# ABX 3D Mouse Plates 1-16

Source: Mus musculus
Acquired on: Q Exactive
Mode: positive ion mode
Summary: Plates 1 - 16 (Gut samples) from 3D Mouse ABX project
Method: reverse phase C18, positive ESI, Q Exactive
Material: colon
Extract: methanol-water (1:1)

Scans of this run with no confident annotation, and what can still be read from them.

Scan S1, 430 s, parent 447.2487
**Main peaks, > 25 %** 134.982 [CH5NaO4P+] 313.274 [C19H37O3+] 447.249 [precursor]
**Other peaks, ≤ 25 %** 57.070 [C4H9+] 81.070 [C6H9+] 85.101 [C6H13+] 159.897 353.266 [C19H38NaO4+ (loss of CH3O3P)]
What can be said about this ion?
[M+Na]+ of C20H41O7P; a weak lead is CCCCCCCCCCCCCCCC(=O)OCC(O)COP(=O)(O)OC or something close to it. Class: Glycerophospholipids. Confidence 0.56.
Structure candidates for C20H41O7P [M+Na]+, most likely first: CCCCCCCCCCCCCCCC(=O)OCC(O)COP(=O)(O)OC 56%; CCCCCCCCCCCCCCCC(=O)OC(CO)COP(=O)(O)OC (in silico) 5%; other 39%

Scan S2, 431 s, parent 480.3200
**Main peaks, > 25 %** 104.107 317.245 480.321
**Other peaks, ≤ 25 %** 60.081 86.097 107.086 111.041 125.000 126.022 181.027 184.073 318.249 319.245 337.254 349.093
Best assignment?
Low-mass fragments fit 107.086 C8H11+, 104.107 C5H14NO+, 86.097 C5H12N+, 60.081 C3H10N+. Commonly read as 104.107 (choline), though other structures fit. Formula: undetermined. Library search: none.

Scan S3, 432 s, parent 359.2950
**Main peaks, > 25 %** 123.044 [C7H7O2+] 359.294 [precursor]
**Other peaks, ≤ 25 %** 55.055 [C4H7+] 57.070 [C4H9+] 59.954 69.070 [C5H9+] 76.040 91.928 119.050 137.060 [C8H9O2+] 149.060 [C9H9O2+] 163.075 [C10H11O2+]
Identity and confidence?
Best ion formula, uncertain: C24H39O2+. This scan alone may not settle the call. Confidence 0.74.

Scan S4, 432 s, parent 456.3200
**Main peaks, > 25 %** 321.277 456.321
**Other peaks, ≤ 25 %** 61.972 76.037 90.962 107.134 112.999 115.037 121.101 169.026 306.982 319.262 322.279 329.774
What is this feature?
Ranked ion formulas (unconfirmed): C25H43N3NaO3+ (score 0.13, explains 66%). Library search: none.

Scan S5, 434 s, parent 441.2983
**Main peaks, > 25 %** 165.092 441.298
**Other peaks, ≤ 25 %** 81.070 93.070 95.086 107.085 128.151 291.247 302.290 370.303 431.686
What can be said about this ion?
Low-mass fragments fit 165.092 C10H13O2+, 107.085 C8H11+, 95.086 C7H11+, 93.070 C7H9+, 81.070 C6H9+. Ranked ion formulas (unconfirmed): C28H41O4+ (score 0.13, explains 61%). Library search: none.

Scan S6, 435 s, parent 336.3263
**Main peaks, > 25 %** 55.055 [C4H7+] 67.055 [C5H7+] 69.070 [C5H9+] 71.086 [C5H11+] 81.070 [C6H9+] 83.086 [C6H11+] 95.086 [C7H11+] 97.101 [C7H13+] 109.101 [C8H13+] 121.101 [C9H13+] 123.117 [C9H15+] 301.291 319.299 [C22H39O+ (loss of NH3)] 336.327 [precursor]
**Other peaks, ≤ 25 %** 57.070 [C4H9+] 85.101 [C6H13+] 91.054 [C7H7+] 93.070 [C7H9+] 97.065 [C6H9O+] 100.076 [C5H10NO+] 105.070 [C8H9+] 107.085 [C8H11+] 111.081 [C7H11O+] 111.117 [C8H15+] 114.092 [C6H12NO+] 119.086 [C9H11+] 133.101 [C10H13+] 135.117 [C10H15+] 147.117 [C11H15+] 149.132 [C11H17+] 161.132 [C12H17+] 175.148 [C13H19+] 186.241 189.163 256.081 277.177
What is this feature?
Tentatively the lipid FA 22:2 amide (C22H41NO, [M+H]+). Confidence 0.91.

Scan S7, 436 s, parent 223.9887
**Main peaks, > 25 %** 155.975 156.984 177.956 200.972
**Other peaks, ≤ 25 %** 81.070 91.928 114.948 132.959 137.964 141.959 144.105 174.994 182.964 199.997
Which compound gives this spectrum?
Likely inorganic or metal-containing ion. Confidence 0.80.

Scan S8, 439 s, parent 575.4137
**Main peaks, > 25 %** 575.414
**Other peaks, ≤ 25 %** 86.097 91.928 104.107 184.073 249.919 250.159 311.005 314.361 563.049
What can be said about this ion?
Low-mass fragments fit 104.107 C5H14NO+, 86.097 C5H12N+. Commonly read as 104.107 (choline), though other structures fit. Formula: undetermined. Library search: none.

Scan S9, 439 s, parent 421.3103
**Main peaks, > 25 %** 165.091 [C10H13O2+]
**Other peaks, ≤ 25 %** 69.070 71.896 81.070 83.086 95.086 [C7H11+] 98.984 107.086 109.101 [C8H13+] 119.085 121.101 123.044 [C7H7O2+] 133.101 [C10H13+] 136.076 147.117 [C11H15+] 155.011 159.117 [C12H15+] 165.055 166.095 177.092 [C11H13O2+] 179.105 182.082 183.042 201.163 205.123 [C13H17O2+] 421.311 [precursor]
Identity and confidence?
Best ion formula, uncertain: C29H41O2+. This scan alone may not settle the call. Confidence 0.75.
Structure candidates, most likely first: CC(C)=CCCC(C)=CC=CC(C)=CC=CC1(C)CCc2c(C)c(O)c(C)c(C)c2O1 as [M+H]+ 12%; COc1cc(C)c(OC)c(CC=C(C)CC(O)C=C(C)CCC=C(C)C(O)CC=C(C)C)c1 as [M+H-2H2O]+ (in silico) 3%; other 85%

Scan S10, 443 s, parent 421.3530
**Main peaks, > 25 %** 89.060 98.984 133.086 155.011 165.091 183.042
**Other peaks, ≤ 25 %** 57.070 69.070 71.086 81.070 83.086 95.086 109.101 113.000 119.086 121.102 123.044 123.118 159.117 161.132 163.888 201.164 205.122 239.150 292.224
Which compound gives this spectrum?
The ion is C23H49O6+. This scan alone may not settle the call. Some main peaks are unassigned, so the spectrum may be mixed.

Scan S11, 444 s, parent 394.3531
**Main peaks, > 25 %** 89.060 133.086 155.010 169.026 195.123 [C8H19O5+]
**Other peaks, ≤ 25 %** 57.070 [C4H9+] 65.914 67.055 [C5H7+] 69.070 [C5H9+] 71.086 [C5H11+] 81.070 [C6H9+] 82.073 83.086 [C6H11+] 85.101 [C6H13+] 95.086 [C7H11+] 97.102 [C7H13+] 98.915 98.985 107.070 [C4H11O3+] 107.085 [C8H11+] 109.102 [C8H13+] 113.000 123.044 123.117 [C9H15+] 137.060 177.113 242.095 394.348
Best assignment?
Best ion formula, uncertain: C21H48NO5+. Class: Organooxygen compounds. Confidence 0.67.
Structure candidates for C21H44O5 [M+NH4]+, most likely first: 2-[2-[2-(2-tridecoxyethoxy)ethoxy]ethoxy]ethanol, CCCCCCCCCCCCCOCCOCCOCCOCCO 27%; 2-[2-[2-(2-tridecan-7-yloxyethoxy)ethoxy]ethoxy]ethanol, CCCCCCC(CCCCCC)OCCOCCOCCOCCO 4%; CCCCCCCCCCCC(C)OCCOCCOCCOCCO (in silico) 4%; other 65%

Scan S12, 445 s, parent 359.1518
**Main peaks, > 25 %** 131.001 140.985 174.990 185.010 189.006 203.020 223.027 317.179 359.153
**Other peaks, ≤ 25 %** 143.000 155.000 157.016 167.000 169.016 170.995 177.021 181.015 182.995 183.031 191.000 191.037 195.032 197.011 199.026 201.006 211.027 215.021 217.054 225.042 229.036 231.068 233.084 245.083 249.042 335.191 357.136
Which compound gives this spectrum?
Likely metal adduct ion. Confidence 0.81.

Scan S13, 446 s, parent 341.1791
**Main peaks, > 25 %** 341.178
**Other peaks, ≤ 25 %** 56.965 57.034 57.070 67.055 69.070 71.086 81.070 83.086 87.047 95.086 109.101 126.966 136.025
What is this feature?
Low-mass fragments fit 109.101 C8H13+, 95.086 C7H11+, 83.086 C6H11+, 81.070 C6H9+, 71.086 C5H11+, 69.070 C5H9+, 67.055 C5H7+, 57.070 C4H9+, 57.034 C3H5O+. Ranked ion formulas (unconfirmed): C14H29O9+ (score 0.17, explains 75%). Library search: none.

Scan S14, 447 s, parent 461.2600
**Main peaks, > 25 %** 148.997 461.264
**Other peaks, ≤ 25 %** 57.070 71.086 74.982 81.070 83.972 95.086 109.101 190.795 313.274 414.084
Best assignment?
Low-mass fragments fit 109.101 C8H13+, 95.086 C7H11+, 81.070 C6H9+, 71.086 C5H11+, 57.070 C4H9+. Formula: undetermined. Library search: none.

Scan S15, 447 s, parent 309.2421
**Main peaks, > 25 %** 71.086 [C5H11+] 81.070 [C6H9+] 93.070 [C7H9+] 95.086 [C7H11+] 99.081 [C6H11O+] 107.086 [C8H11+] 121.102 [C9H13+] 135.117 [C10H15+] 179.143 [C12H19O+] 277.217 [C18H29O2+ (loss of CH4O)]
**Other peaks, ≤ 25 %** 55.055 [C4H7+] 67.054 [C5H7+] 69.070 [C5H9+] 79.054 [C6H7+] 83.085 [C6H11+] 91.054 [C7H7+] 95.049 97.065 [C6H9O+] 97.101 [C7H13+] 105.070 [C8H9+] 109.101 [C8H13+] 117.070 119.086 [C9H11+] 133.101 [C10H13+] 139.112 145.102 147.117 149.133 [C11H17+] 151.112 [C10H15O+] 153.128 161.133 [C12H17+] 163.112 [C11H15O+] 180.147 189.128 235.169 259.206 [C18H27O+ (loss of CH6O2)]
Identity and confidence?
Tentatively the lipid FA 18:3;O methyl ester (C19H32O3, [M+H]+). Confidence 0.65.
